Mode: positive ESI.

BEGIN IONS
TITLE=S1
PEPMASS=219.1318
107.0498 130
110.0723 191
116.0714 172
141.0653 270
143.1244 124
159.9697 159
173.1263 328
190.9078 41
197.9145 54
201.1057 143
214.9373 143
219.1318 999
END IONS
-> The ion at 110.0723 would be the monomer if this is a proton-bound dimer. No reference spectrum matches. Candidate ion formulas, none certain: C9H19N2O4+ (54% of fragment height). Precursor loses CH2O2 to 173.1263. Eluted at 0.8 min.

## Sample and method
Source: Staphylococcus aureus
MS platform: maXis
Material: bacterial isolate extract
Extract: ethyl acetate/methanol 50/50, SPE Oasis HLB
Clinical group: atopic dermatitis
Project: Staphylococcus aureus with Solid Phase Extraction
Keywords: metabolomics, LC-MS
Repository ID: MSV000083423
